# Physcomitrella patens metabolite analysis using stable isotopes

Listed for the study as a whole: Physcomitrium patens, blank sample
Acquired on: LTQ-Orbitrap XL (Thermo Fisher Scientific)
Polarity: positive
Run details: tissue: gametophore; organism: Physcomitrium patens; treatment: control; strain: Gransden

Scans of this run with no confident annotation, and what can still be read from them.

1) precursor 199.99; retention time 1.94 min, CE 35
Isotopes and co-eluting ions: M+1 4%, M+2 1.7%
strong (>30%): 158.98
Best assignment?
Reads as inorganic or metal-containing ion. This scan alone may not settle the call.

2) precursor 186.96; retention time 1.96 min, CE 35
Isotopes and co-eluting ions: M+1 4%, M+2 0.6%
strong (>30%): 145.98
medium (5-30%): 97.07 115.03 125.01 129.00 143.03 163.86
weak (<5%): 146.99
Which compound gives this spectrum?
Reads as inorganic or metal-containing ion. This scan alone may not settle the call.

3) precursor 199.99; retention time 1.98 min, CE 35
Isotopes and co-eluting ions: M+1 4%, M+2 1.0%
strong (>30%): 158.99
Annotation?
Reads as inorganic or metal-containing ion. This scan alone may not settle the call.

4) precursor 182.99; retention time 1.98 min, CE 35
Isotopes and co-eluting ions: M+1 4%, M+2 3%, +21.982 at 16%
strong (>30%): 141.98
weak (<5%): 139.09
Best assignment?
Reads as inorganic or metal-containing ion.

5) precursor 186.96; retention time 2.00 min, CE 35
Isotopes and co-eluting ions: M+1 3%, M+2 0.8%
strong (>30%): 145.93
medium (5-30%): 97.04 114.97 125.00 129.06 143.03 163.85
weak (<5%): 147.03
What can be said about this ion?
Reads as inorganic or metal-containing ion. This scan alone may not settle the call.

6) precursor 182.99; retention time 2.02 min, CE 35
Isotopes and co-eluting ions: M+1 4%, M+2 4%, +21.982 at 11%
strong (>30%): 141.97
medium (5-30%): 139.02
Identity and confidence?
Reads as inorganic or metal-containing ion. This scan alone may not settle the call.

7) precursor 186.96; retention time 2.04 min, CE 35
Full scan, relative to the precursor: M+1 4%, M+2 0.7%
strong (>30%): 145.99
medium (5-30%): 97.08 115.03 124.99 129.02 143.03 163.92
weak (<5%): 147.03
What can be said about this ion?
Reads as inorganic or metal-containing ion. This scan alone may not settle the call.

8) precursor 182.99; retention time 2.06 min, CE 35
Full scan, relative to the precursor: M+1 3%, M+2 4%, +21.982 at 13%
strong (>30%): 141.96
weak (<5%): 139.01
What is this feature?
Reads as inorganic or metal-containing ion. This scan alone may not settle the call.

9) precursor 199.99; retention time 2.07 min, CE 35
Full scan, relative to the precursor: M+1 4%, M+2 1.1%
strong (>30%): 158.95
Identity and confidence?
Reads as inorganic or metal-containing ion. This scan alone may not settle the call.

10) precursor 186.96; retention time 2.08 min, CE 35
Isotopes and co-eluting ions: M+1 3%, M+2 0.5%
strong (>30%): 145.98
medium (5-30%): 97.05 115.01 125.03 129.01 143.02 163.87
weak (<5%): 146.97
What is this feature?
Reads as inorganic or metal-containing ion. This scan alone may not settle the call.

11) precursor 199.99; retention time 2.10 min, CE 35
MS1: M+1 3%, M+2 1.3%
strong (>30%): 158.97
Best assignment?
Reads as inorganic or metal-containing ion. This scan alone may not settle the call.

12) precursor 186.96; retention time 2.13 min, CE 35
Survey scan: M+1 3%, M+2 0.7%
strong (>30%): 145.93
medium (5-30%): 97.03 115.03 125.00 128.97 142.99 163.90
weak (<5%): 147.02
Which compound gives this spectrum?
Reads as inorganic or metal-containing ion. This scan alone may not settle the call.

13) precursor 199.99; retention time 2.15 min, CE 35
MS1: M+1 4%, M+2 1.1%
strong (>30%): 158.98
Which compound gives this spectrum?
Reads as inorganic or metal-containing ion. This scan alone may not settle the call.

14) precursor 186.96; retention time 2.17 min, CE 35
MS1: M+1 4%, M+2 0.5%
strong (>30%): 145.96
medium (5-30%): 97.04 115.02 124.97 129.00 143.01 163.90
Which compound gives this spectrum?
Reads as inorganic or metal-containing ion. This scan alone may not settle the call.

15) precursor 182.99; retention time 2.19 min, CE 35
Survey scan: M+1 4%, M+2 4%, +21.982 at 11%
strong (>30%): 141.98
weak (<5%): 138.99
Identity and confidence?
Reads as inorganic or metal-containing ion.

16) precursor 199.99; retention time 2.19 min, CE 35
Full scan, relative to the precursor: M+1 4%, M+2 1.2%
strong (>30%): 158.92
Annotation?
Reads as inorganic or metal-containing ion. This scan alone may not settle the call.

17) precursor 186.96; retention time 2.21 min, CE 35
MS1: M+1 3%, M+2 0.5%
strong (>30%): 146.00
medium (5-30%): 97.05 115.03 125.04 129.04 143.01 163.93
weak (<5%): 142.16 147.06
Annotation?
Reads as inorganic or metal-containing ion. This scan alone may not settle the call.

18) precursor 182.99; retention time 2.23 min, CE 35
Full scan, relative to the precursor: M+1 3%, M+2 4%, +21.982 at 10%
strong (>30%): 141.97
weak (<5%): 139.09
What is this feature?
Reads as inorganic or metal-containing ion. This scan alone may not settle the call.

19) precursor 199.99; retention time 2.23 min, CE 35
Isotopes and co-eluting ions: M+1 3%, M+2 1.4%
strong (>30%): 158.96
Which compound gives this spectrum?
Reads as inorganic or metal-containing ion. This scan alone may not settle the call.

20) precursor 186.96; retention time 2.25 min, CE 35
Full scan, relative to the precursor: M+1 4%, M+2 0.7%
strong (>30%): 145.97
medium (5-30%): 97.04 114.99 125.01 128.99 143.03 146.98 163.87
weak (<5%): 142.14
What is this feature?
Reads as inorganic or metal-containing ion. This scan alone may not settle the call.

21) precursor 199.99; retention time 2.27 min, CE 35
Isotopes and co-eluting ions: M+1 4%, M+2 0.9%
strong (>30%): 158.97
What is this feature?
Reads as inorganic or metal-containing ion. This scan alone may not settle the call.

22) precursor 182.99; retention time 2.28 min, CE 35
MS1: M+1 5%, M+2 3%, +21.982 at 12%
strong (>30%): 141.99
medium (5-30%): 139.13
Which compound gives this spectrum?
Reads as inorganic or metal-containing ion.
